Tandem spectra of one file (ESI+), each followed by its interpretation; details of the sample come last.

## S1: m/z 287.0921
81.0710  2 C6H9+ / 125.0971  2 / 126.0552  4 / 171.0813  4 C12H11O+ / 181.0650  3 C13H9O+ /
199.0759  17 C13H11O2+ (C3H4O3 lost) / 200.0792  3 / 213.0551  3 C13H9O3+ (C3H6O2 lost) / 213.0923  14 C14H13O2+ (C2H2O3 lost) / 227.0716  22 C14H11O3+ (C2H4O2 lost) /
228.0757  3 / 237.0554  8 C15H9O3+ (CH6O2 lost) / 241.0871  11 C15H13O3+ (CH2O2 lost) / 242.0881  3 / 244.0737  3 C14H12O4+• /
255.0664  14 C15H11O4+ (CH4O lost) / 256.0701  2 / 259.0966  25 / 260.1012  9 / 273.0760  3 /
278.8602  2 / 287.0928  100 C16H15O5+ precursor
Result: Ion formula C16H15O5+; adduct and structure open. (p = 1.00). RT = 1096 s

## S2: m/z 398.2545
60.0454  53 C2H6NO+ / 67.0551  12 C5H7+ / 69.0706  28 C5H9+ / 74.0610  42 C3H8NO+ / 79.0547  13 C6H7+ /
81.0706  21 C6H9+ / 88.0400  13 C3H6NO2+ / 93.0706  12 C7H9+ / 95.0861  25 C7H11+ / 102.0553  11 C4H8NO2+ /
106.0506  100 C3H8NO3+ / 107.0862  23 C8H11+ / 111.0446  19 C6H7O2+ / 120.0660  34 C4H10NO3+ / 121.1016  21 C9H13+ /
251.2011  12 C16H27O2+ / 293.2115  21 / 297.2054  10 / 380.2431  90 / 380.2836  10 /
381.2469  26 / 398.2526  48 C21H36NO6+ precursor
Result: C21H36NO6+; most likely C21H35NO6 as [M+H]+. No structure assigned. (p = 0.76). RT = 1103 s

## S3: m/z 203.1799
81.0708  32 C6H9+ / 84.0452  18 / 85.0292  30 / 95.0863  45 C7H11+ / 97.0288  14 /
98.0607  23 / 105.0707  27 C8H9+ (C7H14 lost) / 107.0862  22 C8H11+ (C7H12 lost) / 108.0447  13 / 109.1019  39 C8H13+ (C7H10 lost) /
116.0711  13 / 119.0860  32 C9H11+ (C6H12 lost) / 121.1014  14 C9H13+ (C6H10 lost) / 126.0555  44 / 133.1017  27 C10H13+ (C5H10 lost) /
144.0660  50 / 147.1172  49 C11H15+ (C4H8 lost) / 161.1328  15 C12H17+ (C3H6 lost) / 162.0764  58 / 176.0710  13 /
186.0764  14 / 203.1800  100 C15H23+ precursor
Result: Ion formula C15H23+; adduct and structure open. (p = 1.00). RT = 1109 s

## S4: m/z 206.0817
57.0709  15 / 73.0291  13 C3H5O2+ / 73.0656  8 / 79.0549  5 C6H7+ / 80.9487  4 /
81.0342  21 C5H5O+ / 88.0224  45 / 105.0706  86 C8H9+ / 108.0449  11 C6H6NO+ (C5H6O2 lost) / 116.0535  100 /
117.0568  10 / 122.0969  41 C8H12N+ (C3O3 lost) / 126.0553  5 C6H8NO2+ (C5H4O lost) / 132.0811  5 C9H10N+ (C2H2O3 lost) / 147.0441  4 /
160.0760  14 C10H10NO+ (CH2O2 lost) / 160.0973  5 / 161.0710  5 / 178.0869  5 C10H12NO2+ (CO lost) / 188.0710  21 C11H10NO2+ (H2O lost) /
189.1035  19 / 206.0818  62 C11H12NO3+ precursor
Result: Ion formula C11H12NO3+; adduct and structure open. (p = 0.94). RT = 1111 s

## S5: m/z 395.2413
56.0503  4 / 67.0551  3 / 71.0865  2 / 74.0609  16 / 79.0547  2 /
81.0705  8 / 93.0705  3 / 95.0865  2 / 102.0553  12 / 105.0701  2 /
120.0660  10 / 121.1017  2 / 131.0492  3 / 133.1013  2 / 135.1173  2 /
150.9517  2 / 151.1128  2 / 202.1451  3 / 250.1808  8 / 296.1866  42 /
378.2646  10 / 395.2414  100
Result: Small ions: 121.1017 C9H13+, 120.0660 C4H10NO3+, 102.0553 C4H8NO2+, 93.0705 C7H9+, 81.0705 C6H9+, 79.0547 C6H7+, 74.0609 C3H8NO+, 67.0551 C5H7+. Formula: undetermined. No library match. RT = 1112 s

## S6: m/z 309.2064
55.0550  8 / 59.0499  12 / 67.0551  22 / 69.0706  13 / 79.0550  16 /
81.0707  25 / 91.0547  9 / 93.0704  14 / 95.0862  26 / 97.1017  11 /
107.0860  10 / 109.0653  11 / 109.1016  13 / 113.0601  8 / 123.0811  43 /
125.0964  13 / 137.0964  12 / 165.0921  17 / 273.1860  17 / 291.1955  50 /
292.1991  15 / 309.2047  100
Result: Precursor loses 2 H2O to 273.1860. Small ions: 165.0921 C10H13O2+, 137.0964 C9H13O+, 125.0964 C8H13O+, 123.0811 C8H11O+, 113.0601 C6H9O2+, 109.1016 C8H13+, 109.0653 C7H9O+, 107.0860 C8H11+, 97.1017 C7H13+, 95.0862 C7H11+, 93.0704 C7H9+, 91.0547 C7H7+, 81.0707 C6H9+, 79.0550 C6H7+, 69.0706 C5H9+, 67.0551 C5H7+, 59.0499 C3H7O+, 55.0550 C4H7+. Formula: undetermined. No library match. RT = 1113 s

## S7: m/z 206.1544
57.0708  21 C4H9+ / 73.0292  11 / 73.0656  10 C4H9O+ / 81.0343  22 C5H5O+ / 88.0223  37 /
91.0550  10 C7H7+ / 93.0706  14 C7H9+ / 105.0706  99 C8H9+ / 106.0739  6 / 108.0447  10 C6H6NO+ (C7H14 lost) /
110.0608  6 C6H8NO+ (C7H12 lost) / 116.0535  100 / 117.0572  6 / 119.0863  11 C9H11+ (C4H9NO lost) / 122.0970  52 C8H12N+ (C5H8O lost) /
126.0556  11 / 147.1171  12 C11H15+ (C2H5NO lost) / 160.0759  10 / 188.0714  17 / 188.0911  11 /
189.1031  38 / 206.1549  30 C13H20NO+ precursor
Result: C13H20NO+; most likely C13H19NO as [M+H]+. No structure assigned. (p = 0.97). RT = 1114 s

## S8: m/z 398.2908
56.0504  17 C3H6N+ / 60.0453  13 C2H6NO+ / 67.0551  16 C5H7+ / 71.0864  8 C5H11+ / 74.0609  75 C3H8NO+ /
81.0707  27 C6H9+ / 85.1021  7 C6H13+ / 93.0707  10 C7H9+ / 95.0863  22 C7H11+ / 99.0812  7 C6H11O+ /
102.0556  50 C4H8NO2+ / 106.0505  29 C3H8NO3+ / 107.0860  9 C8H11+ / 109.1017  8 C8H13+ / 120.0661  100 C4H10NO3+ /
121.1017  8 C9H13+ / 147.1176  7 C11H15+ / 279.2327  13 C18H31O2+ / 380.2415  17 / 380.2802  51 /
381.2883  13 / 398.2943  43 C22H40NO5+ precursor
Result: C22H40NO5+; most likely C22H39NO5 as [M+H]+. No structure assigned. Likely class: Carboxylic acids and derivatives. (p = 0.77). RT = 1116 s

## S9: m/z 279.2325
57.0708  13 C4H9+ / 67.0551  52 C5H7+ / 69.0708  17 C5H9+ / 71.0864  13 C5H11+ / 79.0549  11 C6H7+ /
81.0707  77 C6H9+ / 85.1020  14 C6H13+ / 93.0705  16 C7H9+ / 95.0864  59 C7H11+ / 99.0812  16 C6H11O+ /
107.0498  16 C7H7O+ / 107.0862  11 C8H11+ / 109.1019  22 C8H13+ / 113.0969  14 C7H13O+ / 121.1016  12 C9H13+ /
123.1176  14 C9H15+ / 133.1020  11 C10H13+ / 147.1170  8 C11H15+ / 149.0239  67 / 174.0914  12 /
261.2223  8 C18H29O+ (H2O lost) / 279.2326  100 C18H31O2+ precursor
Result: A weak lead: FA 18:2;O, C18H32O3, [M+H-H2O]+. (p = 0.54). RT = 1122 s

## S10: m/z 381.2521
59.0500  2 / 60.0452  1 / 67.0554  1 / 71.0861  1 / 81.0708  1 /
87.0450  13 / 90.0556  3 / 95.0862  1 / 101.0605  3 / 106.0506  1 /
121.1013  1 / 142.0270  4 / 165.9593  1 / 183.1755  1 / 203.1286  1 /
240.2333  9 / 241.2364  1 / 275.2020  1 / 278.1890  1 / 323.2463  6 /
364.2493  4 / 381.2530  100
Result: Precursor loses C2H8NO4P to 240.2333. Small ions: 106.0506 C3H8NO3+, 101.0605 C5H9O2+, 95.0862 C7H11+, 90.0556 C3H8NO2+, 87.0450 C4H7O2+, 81.0708 C6H9+, 71.0861 C5H11+, 60.0452 C2H6NO+. Formula: undetermined. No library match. RT = 1124 s

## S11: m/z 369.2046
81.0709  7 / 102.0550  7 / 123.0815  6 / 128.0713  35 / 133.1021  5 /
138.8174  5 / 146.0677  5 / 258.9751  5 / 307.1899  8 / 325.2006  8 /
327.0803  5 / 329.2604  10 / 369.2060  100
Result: Tentative composition C21H30NaO4+. This scan alone may not settle the call. RT = 1125 s

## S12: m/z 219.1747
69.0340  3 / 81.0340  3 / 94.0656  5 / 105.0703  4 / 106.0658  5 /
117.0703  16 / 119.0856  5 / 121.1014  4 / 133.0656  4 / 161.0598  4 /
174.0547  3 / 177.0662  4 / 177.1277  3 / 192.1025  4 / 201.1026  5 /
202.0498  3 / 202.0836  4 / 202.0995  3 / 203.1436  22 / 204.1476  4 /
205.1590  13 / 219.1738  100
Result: Precursor loses C3H6 to 177.1277. Small ions: 121.1014 C9H13+, 117.0703 C9H9+, 105.0703 C8H9+, 81.0340 C5H5O+, 69.0340 C4H5O+. Formula: undetermined. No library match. RT = 1126 s

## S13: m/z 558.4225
57.0342  7 C3H5O+ / 59.0501  100 C3H7O+ / 60.0533  3 / 117.0916  31 C6H13O2+ / 175.1333  19 C9H19O3+ /
233.1760  12 C12H25O4+ / 367.2661  2 / 541.3974  18 C27H57O10+ (NH3 lost) / 542.3975  7 / 558.4255  12 C27H60NO10+ precursor
Result: [M+NH4]+ of C27H56O10, probably PPG (9), CC(O)COC(C)COC(C)COC(C)COC(C)COC(C)COC(C)COC(C)COC(C)CO. (p = 0.84). RT = 1128 s.
Chance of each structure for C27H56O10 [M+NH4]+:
PPG (9), CC(O)COC(C)COC(C)COC(C)COC(C)COC(C)COC(C)COC(C)COC(C)CO, p=0.84
something else, p=0.16

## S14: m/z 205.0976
57.0708  16 C4H9+ / 69.0343  8 C4H5O+ / 73.0291  9 C3H5O2+ / 81.0343  27 C5H5O+ / 85.0293  12 C4H5O2+ /
88.0223  40 / 97.0291  11 C5H5O2+ / 105.0706  50 C8H9+ / 108.0447  6 C6H6NO+ (C5H7NO lost) / 109.0290  9 C6H5O2+ (C5H8N2 lost) /
110.0605  8 C6H8NO+ (C5H5NO lost) / 116.0535  100 / 122.0971  28 C8H12N+ (C3HNO2 lost) / 127.0394  7 / 149.0238  32 /
160.0763  15 C10H10NO+ (CH3NO lost) / 160.0973  6 / 164.9205  8 / 187.0872  18 C11H11N2O+ (H2O lost) / 188.0710  23 C11H10NO2+ (NH3 lost) /
188.0912  9 / 205.0982  52 C11H13N2O2+ precursor
Result: Tentative composition C11H13N2O2+. (p = 0.86). RT = 1133 s

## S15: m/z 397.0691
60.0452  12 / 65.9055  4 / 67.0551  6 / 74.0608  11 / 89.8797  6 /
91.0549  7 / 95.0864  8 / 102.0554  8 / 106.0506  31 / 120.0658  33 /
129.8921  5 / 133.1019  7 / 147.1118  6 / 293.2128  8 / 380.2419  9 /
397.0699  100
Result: Small ions: 133.1019 C10H13+, 120.0658 C4H10NO3+, 106.0506 C3H8NO3+, 102.0554 C4H8NO2+, 95.0864 C7H11+, 91.0549 C7H7+, 74.0608 C3H8NO+, 67.0551 C5H7+, 60.0452 C2H6NO+. Formula: undetermined. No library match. RT = 1133 s

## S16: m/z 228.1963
55.0552  26 C4H7+ / 67.0551  52 C5H7+ / 69.0706  12 C5H9+ / 81.0705  33 C6H9+ / 83.0862  44 C6H11+ /
88.0764  47 C4H10NO+ / 93.0705  13 C7H9+ / 95.0863  85 C7H11+ / 96.0449  35 C5H6NO+ / 100.1127  29 C6H14N+ /
101.1159  38 / 109.1017  60 C8H13+ / 119.0860  13 C9H11+ / 133.1015  16 C10H13+ (C3H13NO2 lost) / 151.0872  63 /
151.1495  10 C11H19+ (C2H7NO2 lost) / 175.1484  36 C13H19+ (2 H2O + NH3 lost) / 193.0974  31 / 193.1589  10 C13H21O+ (H2O + NH3 lost) / 210.1690  16 /
211.1083  35 / 212.0661  100
Result: C13H26NO2+; most likely C13H25NO2 as [M+H]+. No structure assigned. (p = 0.98). RT = 1136 s.
Chance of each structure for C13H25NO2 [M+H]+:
1-(heptan-2-ylamino)cyclopentane-1-carboxylic acid, CCCCCC(C)NC1(C(=O)O)CCCC1, p=0.43
something else, p=0.57

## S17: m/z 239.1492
57.0708  4 / 67.0550  4 C5H7+ / 81.0341  9 C5H5O+ / 81.0706  12 C6H9+ / 85.0288  4 /
89.0605  100 C4H9O2+ / 90.0636  4 / 95.0861  14 C7H11+ / 107.0708  4 / 109.1015  3 /
111.0445  3 / 119.0862  4 / 121.1016  4 / 133.0864  46 C6H13O3+ / 138.0559  3 /
183.1752  4 / 194.0827  3 / 198.1858  10 / 221.0927  4 / 221.1312  3 /
221.1543  4 / 222.0765  4
Result: [M+H]+ of C10H22O6; probably pentaethylene glycol, OCCOCCOCCOCCOCCO or a near isomer. Likely class: Organooxygen compounds. (p = 0.77). RT = 1138 s.
Chance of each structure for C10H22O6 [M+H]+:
pentaethylene glycol, OCCOCCOCCOCCOCCO, p=0.41
something else, p=0.59

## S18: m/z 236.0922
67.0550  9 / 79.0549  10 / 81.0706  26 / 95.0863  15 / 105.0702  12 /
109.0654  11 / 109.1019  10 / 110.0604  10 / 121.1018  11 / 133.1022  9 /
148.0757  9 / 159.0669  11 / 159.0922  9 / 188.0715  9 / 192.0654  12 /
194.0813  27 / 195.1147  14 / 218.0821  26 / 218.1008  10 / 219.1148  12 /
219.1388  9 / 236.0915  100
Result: Precursor loses H2O to 218.0821, C2H2O to 194.0813. Small ions: 159.0922 C10H11N2+, 159.0669 C8H7N4+, 133.1022 C10H13+, 121.1018 C9H13+, 110.0604 C6H8NO+, 109.1019 C8H13+, 109.0654 C7H9O+, 105.0702 C8H9+, 95.0863 C7H11+, 81.0706 C6H9+, 79.0549 C6H7+, 67.0550 C5H7+. Formula: undetermined. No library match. RT = 1139 s

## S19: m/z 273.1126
58.0660  7 / 67.0550  5 C5H7+ / 81.0706  7 C6H9+ / 91.0550  19 C7H7+ / 95.0498  6 C6H7O+ /
103.0546  6 C8H7+ / 109.1019  6 C8H13+ / 121.0655  38 C8H9O+ / 123.0446  6 C7H7O2+ / 131.0493  5 C9H7O+ /
133.0653  77 C9H9O+ / 149.0605  29 C9H9O2+ / 153.0706  9 C12H9+ / 181.0658  17 C13H9O+ (C3H8O3 lost) / 213.0916  35 C14H13O2+ (C2H4O2 lost) /
215.0379  17 / 233.0789  20 / 241.0867  16 C15H13O3+ (CH4O lost) / 242.0912  5 / 255.1345  6 /
255.1758  6 / 273.1128  100 C16H17O4+ precursor
Result: C16H17O4+; most likely C16H16O4 as [M+H]+. No structure assigned. (p = 0.84). RT = 1140 s.
Chance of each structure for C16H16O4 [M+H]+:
3,3'-dimethoxystilbene-4,4'-diol, COc1cc(C=Cc2ccc(O)c(OC)c2)ccc1O, p=0.10
COc1ccc(C=Cc2ccc(OC)c(O)c2)cc1O, p=0.03
something else, p=0.87

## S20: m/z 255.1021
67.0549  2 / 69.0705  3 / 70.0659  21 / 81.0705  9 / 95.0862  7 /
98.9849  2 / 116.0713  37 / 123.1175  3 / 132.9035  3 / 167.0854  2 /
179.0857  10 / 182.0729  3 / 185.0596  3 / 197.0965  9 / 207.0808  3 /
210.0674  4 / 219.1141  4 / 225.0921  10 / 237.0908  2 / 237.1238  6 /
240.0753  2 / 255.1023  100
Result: Precursor loses CH2O to 225.0921. Small ions: 116.0713 C5H10NO2+, 81.0705 C6H9+, 70.0659 C4H8N+, 69.0705 C5H9+, 67.0549 C5H7+. Formula candidates: C8H19N2O5S+ (74% of fragment height). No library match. RT = 1141 s

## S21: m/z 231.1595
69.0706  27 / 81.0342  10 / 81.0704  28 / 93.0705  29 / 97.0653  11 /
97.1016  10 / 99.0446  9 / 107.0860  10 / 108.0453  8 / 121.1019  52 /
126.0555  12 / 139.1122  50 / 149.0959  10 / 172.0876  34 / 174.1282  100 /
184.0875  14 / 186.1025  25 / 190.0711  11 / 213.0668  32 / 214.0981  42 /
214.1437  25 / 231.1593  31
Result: Tentative composition C12H23O4+. RT = 1147 s

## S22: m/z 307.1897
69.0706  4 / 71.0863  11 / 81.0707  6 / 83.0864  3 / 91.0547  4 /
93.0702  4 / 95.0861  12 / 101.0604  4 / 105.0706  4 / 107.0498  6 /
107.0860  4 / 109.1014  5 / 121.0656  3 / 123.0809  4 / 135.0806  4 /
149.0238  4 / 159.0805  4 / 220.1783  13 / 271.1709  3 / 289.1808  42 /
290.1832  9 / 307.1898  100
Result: Precursor loses H2O to 289.1808. Small ions: 149.0238 C8H5O3+, 123.0809 C8H11O+, 121.0656 C8H9O+, 109.1014 C8H13+, 107.0860 C8H11+, 107.0498 C7H7O+, 105.0706 C8H9+, 101.0604 C5H9O2+, 95.0861 C7H11+, 93.0702 C7H9+, 91.0547 C7H7+, 83.0864 C6H11+, 81.0707 C6H9+, 71.0863 C5H11+, 69.0706 C5H9+. Formula: undetermined. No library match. RT = 1150 s

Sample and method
Organism: Cyrtopodium glutiniferum
MS platform: Q Exactive Plus
Preparation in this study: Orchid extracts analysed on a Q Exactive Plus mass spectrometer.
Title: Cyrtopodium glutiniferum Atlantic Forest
